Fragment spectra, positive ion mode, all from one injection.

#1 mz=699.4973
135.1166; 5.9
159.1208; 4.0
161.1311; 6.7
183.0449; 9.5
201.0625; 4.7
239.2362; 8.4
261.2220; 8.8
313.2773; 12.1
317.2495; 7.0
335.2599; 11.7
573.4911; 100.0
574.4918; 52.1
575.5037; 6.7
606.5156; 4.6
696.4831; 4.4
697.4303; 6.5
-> [M+H]+ of C39H71O8P; a weak lead is CCC=CCC=CCC=CCCCCCCCC(=O)OC(COC(=O)CCCCCCCCCCCCCCC)COP(=O)(O)OCC or something close to it. Confidence 0.67. Retention 520 s.
Chance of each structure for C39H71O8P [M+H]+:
CCC=CCC=CCC=CCCCCCCCC(=O)OC(COC(=O)CCCCCCCCCCCCCCC)COP(=O)(O)OCC, p=0.67
CCC=CCC=CCC=CCCCCCCCC(=O)OCC(COP(=O)(O)OCC)OC(=O)CCCCCCCCCCCCCCC (in silico), p=0.04
something else, p=0.29
Peak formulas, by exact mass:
573.4911 C37H65O4+
335.2599 C21H35O3+
317.2495 C21H33O2+
313.2773 C19H37O3+
261.2220 C18H29O+
239.2362 C16H31O+
183.0449 C12H7O2+
135.1166 C10H15+

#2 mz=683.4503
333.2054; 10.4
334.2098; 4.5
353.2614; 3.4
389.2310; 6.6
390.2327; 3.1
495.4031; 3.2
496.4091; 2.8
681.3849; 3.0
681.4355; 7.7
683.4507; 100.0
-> C39H64NaO8+; most likely C39H64O8 as [M+Na]+. No structure assigned. Confidence 0.85. Retention 509 s.

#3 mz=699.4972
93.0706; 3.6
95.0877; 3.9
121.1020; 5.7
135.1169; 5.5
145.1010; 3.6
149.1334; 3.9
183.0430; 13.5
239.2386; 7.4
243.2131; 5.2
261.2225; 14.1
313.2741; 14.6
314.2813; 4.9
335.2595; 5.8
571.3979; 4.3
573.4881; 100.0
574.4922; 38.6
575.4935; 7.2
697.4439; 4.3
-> [M+H]+ of C39H71O8P; a weak lead is CCC=CCC=CCC=CCCCCCCCC(=O)OC(COC(=O)CCCCCCCCCCCCCCC)COP(=O)(O)OCC or something close to it. Confidence 0.68. Retention 541 s.
Chance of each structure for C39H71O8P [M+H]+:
CCC=CCC=CCC=CCCCCCCCC(=O)OC(COC(=O)CCCCCCCCCCCCCCC)COP(=O)(O)OCC, p=0.68
CCC=CCC=CCC=CCCCCCCCC(=O)OCC(COP(=O)(O)OCC)OC(=O)CCCCCCCCCCCCCCC (in silico), p=0.04
something else, p=0.28
Peak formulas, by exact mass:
335.2595 C21H35O3+
313.2741 C19H37O3+
261.2225 C18H29O+
243.2131 C18H27+
239.2386 C16H31O+
183.0430 C5H12O5P+
135.1169 C10H15+
121.1020 C9H13+

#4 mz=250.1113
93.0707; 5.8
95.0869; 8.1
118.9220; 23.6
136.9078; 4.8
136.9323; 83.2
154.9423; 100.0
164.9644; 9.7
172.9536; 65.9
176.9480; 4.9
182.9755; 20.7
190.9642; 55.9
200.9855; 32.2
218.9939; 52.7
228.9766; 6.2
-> By mass alone: 95.0869 C7H11+, 93.0707 C7H9+. Formula: undetermined. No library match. Retention 422 s.

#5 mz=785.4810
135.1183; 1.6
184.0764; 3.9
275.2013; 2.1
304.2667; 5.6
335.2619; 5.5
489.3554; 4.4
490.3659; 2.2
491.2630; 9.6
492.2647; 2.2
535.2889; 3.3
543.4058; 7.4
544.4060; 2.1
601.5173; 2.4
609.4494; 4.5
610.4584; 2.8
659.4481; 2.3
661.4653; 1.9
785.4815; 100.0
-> Losses from the precursor: C6H8O6 to 609.4494. By mass alone: 135.1183 C10H15+. Formula: undetermined. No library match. Retention 520 s.

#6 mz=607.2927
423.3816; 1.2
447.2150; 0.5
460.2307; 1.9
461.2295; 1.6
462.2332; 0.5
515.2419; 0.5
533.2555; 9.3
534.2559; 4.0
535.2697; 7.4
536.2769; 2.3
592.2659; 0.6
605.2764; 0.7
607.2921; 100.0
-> Best ion formula, uncertain: C36H39N4O5+. This ion alone may not settle the call. Confidence 0.75. Retention 538 s.
Peak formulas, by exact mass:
607.2921 precursor
536.2769 C35H38NO4+ loss of CHN3O
535.2697 C33H35N4O3+ loss of C3H4O2
533.2555 C33H33N4O3+ loss of C3H6O2
461.2295 C31H29N2O2+
460.2307 C32H30NO2+

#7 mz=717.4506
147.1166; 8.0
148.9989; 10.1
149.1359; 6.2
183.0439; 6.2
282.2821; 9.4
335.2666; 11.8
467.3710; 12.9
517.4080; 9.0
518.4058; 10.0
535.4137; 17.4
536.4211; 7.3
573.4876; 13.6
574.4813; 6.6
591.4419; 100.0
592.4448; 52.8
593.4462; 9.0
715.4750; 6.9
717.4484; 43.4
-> C41H66O8P+; most likely C41H65O8P as [M+H]+. No structure assigned. Retention 505 s.

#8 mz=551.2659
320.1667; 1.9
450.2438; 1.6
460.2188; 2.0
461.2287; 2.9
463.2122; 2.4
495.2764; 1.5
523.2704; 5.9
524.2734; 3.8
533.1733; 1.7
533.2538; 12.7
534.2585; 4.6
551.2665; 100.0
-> Losses from the precursor: H2O to 533.2538, CO to 523.2704. Formula: undetermined. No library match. Retention 496 s.

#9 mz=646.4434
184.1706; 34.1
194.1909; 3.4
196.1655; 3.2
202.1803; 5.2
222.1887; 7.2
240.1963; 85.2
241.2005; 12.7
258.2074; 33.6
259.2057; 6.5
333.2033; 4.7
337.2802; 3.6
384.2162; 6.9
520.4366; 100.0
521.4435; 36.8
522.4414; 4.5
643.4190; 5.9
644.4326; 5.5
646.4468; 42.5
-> A weak lead: PC 26:2, C34H64NO8P, [M+H]+. Confidence 0.62. Retention 478 s.
Peak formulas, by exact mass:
646.4468 precursor
520.4366 C32H58NO4+
384.2162 C16H35NO7P+
259.2057 C18H27O+
258.2074 C14H28NO3+
240.1963 C14H26NO2+
202.1803 C11H24NO2+
184.1706 C11H22NO+

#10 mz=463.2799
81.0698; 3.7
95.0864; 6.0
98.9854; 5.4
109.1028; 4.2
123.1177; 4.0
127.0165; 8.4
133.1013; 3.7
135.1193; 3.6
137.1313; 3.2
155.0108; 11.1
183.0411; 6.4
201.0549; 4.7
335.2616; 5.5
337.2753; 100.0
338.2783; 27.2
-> [M+H]+ of C23H43O7P; a weak lead is CCCCCC=CCC=CCCCCCCCC(=O)OCC(O)COP(=O)(O)OCC or something close to it. Confidence 0.53. Retention 444 s.
Chance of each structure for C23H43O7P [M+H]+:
CCCCCC=CCC=CCCCCCCCC(=O)OCC(O)COP(=O)(O)OCC, p=0.41
CCCCCC=CCC=CCCCCCCCC(=O)OC(CO)COP(=O)(O)OCC (in silico), p=0.05
something else, p=0.54
Peak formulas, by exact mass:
337.2753 C21H37O3+
335.2616 C21H35O3+
183.0411 C5H12O5P+
155.0108 C3H8O5P+
127.0165 C2H8O4P+
123.1177 C9H15+
109.1028 C8H13+
98.9854 H4O4P+
95.0864 C7H11+

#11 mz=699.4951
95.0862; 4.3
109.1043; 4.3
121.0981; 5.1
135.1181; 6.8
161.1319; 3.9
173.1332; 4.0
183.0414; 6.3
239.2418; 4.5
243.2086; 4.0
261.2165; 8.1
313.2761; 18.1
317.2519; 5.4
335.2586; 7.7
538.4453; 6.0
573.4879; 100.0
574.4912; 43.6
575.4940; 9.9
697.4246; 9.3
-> [M+H]+ of C39H71O8P; a weak lead is CCC=CCC=CCC=CCCCCCCCC(=O)OC(COC(=O)CCCCCCCCCCCCCCC)COP(=O)(O)OCC or something close to it. Confidence 0.67. Retention 521 s.
Chance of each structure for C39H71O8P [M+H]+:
CCC=CCC=CCC=CCCCCCCCC(=O)OC(COC(=O)CCCCCCCCCCCCCCC)COP(=O)(O)OCC, p=0.67
CCC=CCC=CCC=CCCCCCCCC(=O)OCC(COP(=O)(O)OCC)OC(=O)CCCCCCCCCCCCCCC (in silico), p=0.04
something else, p=0.29
Peak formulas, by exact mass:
335.2586 C21H35O3+
317.2519 C21H33O2+
313.2761 C19H37O3+
183.0414 C5H12O5P+
135.1181 C10H15+
95.0862 C7H11+

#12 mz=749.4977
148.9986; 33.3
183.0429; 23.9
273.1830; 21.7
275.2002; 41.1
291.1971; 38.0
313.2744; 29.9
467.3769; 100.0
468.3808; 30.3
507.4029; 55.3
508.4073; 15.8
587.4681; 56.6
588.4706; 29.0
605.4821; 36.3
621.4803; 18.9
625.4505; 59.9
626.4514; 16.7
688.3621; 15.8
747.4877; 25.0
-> Formula: undetermined. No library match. Retention 533 s.

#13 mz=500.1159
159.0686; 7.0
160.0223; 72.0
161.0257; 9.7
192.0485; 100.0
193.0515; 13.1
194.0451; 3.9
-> Formula candidates: C22H23NNaO11+, score 0.10. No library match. Retention 218 s.

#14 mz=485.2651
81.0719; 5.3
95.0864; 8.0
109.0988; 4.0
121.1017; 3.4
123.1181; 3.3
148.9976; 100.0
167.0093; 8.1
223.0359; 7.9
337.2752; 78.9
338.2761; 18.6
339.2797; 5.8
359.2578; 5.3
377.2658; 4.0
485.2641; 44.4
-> [M+Na]+ of C23H43O7P; a weak lead is CCCCCC=CCC=CCCCCCCCC(=O)OCC(O)COP(=O)(O)OCC or something close to it. Confidence 0.52. Retention 447 s.
Chance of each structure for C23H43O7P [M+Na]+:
CCCCCC=CCC=CCCCCCCCC(=O)OCC(O)COP(=O)(O)OCC, p=0.35
CCCCCC=CCC=CCCCCCCCC(=O)OCC(O)COP(=O)(OC)OC (in silico), p=0.07
something else, p=0.58
Peak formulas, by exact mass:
485.2641 precursor
359.2578 C21H36NaO3+
167.0093 C2H9NaO5P+
148.9976 C2H7NaO4P+
95.0864 C7H11+
81.0719 C6H9+

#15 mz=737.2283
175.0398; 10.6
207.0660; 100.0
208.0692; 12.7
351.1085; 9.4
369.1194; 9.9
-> C34H41O18+; most likely C34H42O19 as [M+H-H2O]+. No structure assigned. Confidence 0.95. Retention 268 s.
Chance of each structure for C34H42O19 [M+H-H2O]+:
1,2-Disinapoylgentiobiose, COc1cc(C=CC(=O)OC2OC(COC3OC(CO)C(O)C(O)C3O)C(O)C(O)C2OC(=O)C=Cc2cc(OC)c(O)c(OC)c2)cc(OC)c1O, p=0.06
3',6-Disinapoylsucrose, COc1cc(C=CC(=O)OCC2OC(OC3(CO)OC(CO)C(O)C3OC(=O)C=Cc3cc(OC)c(O)c(OC)c3)C(O)C(O)C2O)cc(OC)c1O, p=0.06
COc1cc(C=CC(=O)OCC2OC(CO)(OC3OC(CO)C(O)C(OC(=O)C=Cc4cc(OC)c(O)c(OC)c4)C3O)C(O)C2O)cc(OC)c1O, p=0.03
something else, p=0.85
Peak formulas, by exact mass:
369.1194 C17H21O9+
351.1085 C17H19O8+
207.0660 C11H11O4+
175.0398 C10H7O3+

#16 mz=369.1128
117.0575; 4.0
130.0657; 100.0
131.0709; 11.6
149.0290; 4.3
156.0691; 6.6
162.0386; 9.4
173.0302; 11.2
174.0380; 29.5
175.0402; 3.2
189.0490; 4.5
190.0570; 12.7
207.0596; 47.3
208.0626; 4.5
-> Likely 3-Indolylmethyldesulfoglucosinolate, OCC1OC(SC(Cc2c[nH]c3ccccc23)=NO)C(O)C(O)C1O (C16H20N2O6S, [M+H]+). Confidence 0.77. Retention 63 s.
Chance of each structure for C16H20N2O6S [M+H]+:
3-Indolylmethyldesulfoglucosinolate, OCC1OC(SC(Cc2c[nH]c3ccccc23)=NO)C(O)C(O)C1O, p=0.77
something else, p=0.23
Peak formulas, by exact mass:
207.0596 C10H11N2OS+ from *SC(Cc1c[nH]c2ccccc12)=NO
189.0490 C10H9N2S+
174.0380 C10H8NS+
162.0386 C9H8NS+
149.0290 C5H9O3S+
130.0657 C9H8N+ indolylmethyl (quinolinium)

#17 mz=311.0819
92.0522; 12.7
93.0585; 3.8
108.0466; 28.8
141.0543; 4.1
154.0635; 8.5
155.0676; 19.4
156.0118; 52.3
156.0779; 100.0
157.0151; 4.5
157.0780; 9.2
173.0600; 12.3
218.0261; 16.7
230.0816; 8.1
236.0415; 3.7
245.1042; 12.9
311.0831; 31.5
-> Likely Sulfadimethoxine, COc1cc(NS(=O)(=O)c2ccc(N)cc2)nc(OC)n1 (C12H14N4O4S, [M+H]+). Confidence 0.79. Retention 260 s.
Chance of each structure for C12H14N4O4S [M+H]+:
Sulfadimethoxine, COc1cc(NS(=O)(=O)c2ccc(N)cc2)nc(OC)n1, p=0.79
sulphamoprine, COc1cc(OC)nc(NS(=O)(=O)c2ccc(N)cc2)n1, p=0.09
Sulfadoxine, COc1ncnc(NS(=O)(=O)c2ccc(N)cc2)c1OC, p=0.05
something else, p=0.07
Peak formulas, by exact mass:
311.0831 precursor
245.1042 C12H13N4O2+ loss of H2O2S
157.0780 C10H9N2+
156.0779 C6H10N3O2+ from *Nc1cc(OC)nc(OC)n1
156.0118 C6H6NO2S+ from *S(=O)(=O)c1ccc(N)cc1
141.0543 C7H9O3+
92.0522 C3H10NS+

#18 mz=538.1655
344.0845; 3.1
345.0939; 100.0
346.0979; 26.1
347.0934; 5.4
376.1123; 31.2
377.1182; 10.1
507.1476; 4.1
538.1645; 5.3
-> Losses from the precursor: C6H10O5 to 376.1123. Formula candidates: C35H24NO5+, score 0.13. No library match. Retention 290 s.

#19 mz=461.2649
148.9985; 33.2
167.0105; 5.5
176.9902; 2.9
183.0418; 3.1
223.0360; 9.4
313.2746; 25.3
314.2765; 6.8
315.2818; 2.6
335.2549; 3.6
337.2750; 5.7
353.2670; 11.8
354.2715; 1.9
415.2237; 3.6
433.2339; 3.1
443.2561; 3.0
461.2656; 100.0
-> [M+Na]+ of C21H43O7P; a weak lead is CCCCCCCCCCCCCCCC(=O)OCC(O)COP(=O)(O)OCC or something close to it. Confidence 0.68. Retention 470 s.
Chance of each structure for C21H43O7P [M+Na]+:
CCCCCCCCCCCCCCCC(=O)OCC(O)COP(=O)(O)OCC, p=0.68
something else, p=0.32
Peak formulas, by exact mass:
461.2656 precursor
443.2561 C21H41NaO6P+ loss of H2O
433.2339 C19H39NaO7P+ loss of C2H4
415.2237 C19H37NaO6P+ loss of C2H6O
337.2750 C19H38NaO3+
335.2549 C19H36NaO3+
313.2746 C19H37O3+
148.9985 C2H7NaO4P+

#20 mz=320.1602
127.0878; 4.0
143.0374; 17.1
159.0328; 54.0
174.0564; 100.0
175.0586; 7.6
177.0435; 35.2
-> Formula candidates: C16H22N3O4+, score 0.26. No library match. Retention 213 s.

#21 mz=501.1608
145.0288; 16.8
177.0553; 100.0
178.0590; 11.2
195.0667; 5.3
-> C22H29O13+; most likely C22H30O14 as [M+H-H2O]+. No structure assigned. Class: Cinnamic acids and derivatives. Confidence 0.88. Retention 254 s.
Chance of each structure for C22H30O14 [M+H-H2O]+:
Sibiricose A5, COc1cc(C=CC(=O)OC2C(O)C(CO)OC2(CO)OC2OC(CO)C(O)C(O)C2O)ccc1O, p=0.08
Arillatose B, COc1cc(C=CC(=O)OCC2OC(OC3(CO)OC(CO)C(O)C3O)C(O)C(O)C2O)ccc1O, p=0.06
something else, p=0.86
Peak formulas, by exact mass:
195.0667 C10H11O4+
177.0553 C10H9O3+
145.0288 C9H5O2+

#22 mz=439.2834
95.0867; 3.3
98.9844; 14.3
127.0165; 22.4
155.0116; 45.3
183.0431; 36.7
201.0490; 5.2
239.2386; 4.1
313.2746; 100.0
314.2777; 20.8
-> [M+H]+ of C21H43O7P; a weak lead is CCCCCCCCCCCCCCCC(=O)OCC(O)COP(=O)(O)OCC or something close to it. Confidence 0.69. Retention 468 s.
Chance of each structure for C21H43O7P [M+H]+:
CCCCCCCCCCCCCCCC(=O)OCC(O)COP(=O)(O)OCC, p=0.69
CCCCCCCCCCCCCCCC(=O)OCC(O)COP(=O)(OC)OC, p=0.07
something else, p=0.24
Peak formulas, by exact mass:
313.2746 C19H37O3+
239.2386 C16H31O+
155.0116 C3H8O5P+
127.0165 C2H8O4P+
98.9844 H4O4P+

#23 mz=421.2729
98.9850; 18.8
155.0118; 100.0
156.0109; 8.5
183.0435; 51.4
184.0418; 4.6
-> Best ion formula, uncertain: C21H42O6P+. Confidence 0.58. Retention 468 s.
Peak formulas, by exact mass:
155.0118 C3H8O5P+
98.9850 H4O4P+

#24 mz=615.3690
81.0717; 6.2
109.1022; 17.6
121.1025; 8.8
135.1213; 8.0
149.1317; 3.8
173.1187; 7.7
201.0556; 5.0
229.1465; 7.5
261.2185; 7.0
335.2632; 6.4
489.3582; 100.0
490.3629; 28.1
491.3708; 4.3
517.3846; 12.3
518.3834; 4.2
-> By mass alone: 121.1025 C9H13+, 109.1022 C8H13+, 81.0717 C6H9+. Formula: undetermined. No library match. Retention 500 s.

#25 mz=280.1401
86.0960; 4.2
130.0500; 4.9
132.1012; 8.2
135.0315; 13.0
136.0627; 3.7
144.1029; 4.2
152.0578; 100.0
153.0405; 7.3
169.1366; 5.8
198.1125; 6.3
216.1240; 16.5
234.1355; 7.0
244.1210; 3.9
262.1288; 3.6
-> Composition C11H22NO7+; not identified further. A better scan would help confirm this. Some main peaks are unassigned, so the spectrum may be mixed. Retention 20 s.

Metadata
Source given for the study: food metagenome
Instrument: maXis
Material: Broccoli_raw
Setting: solid material, frozen
Extract: ethanol-water (19:1)
Food category: food_source_plant
Method: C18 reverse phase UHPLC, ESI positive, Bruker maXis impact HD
Project: GFOP - Food - Beverage - Data set 1
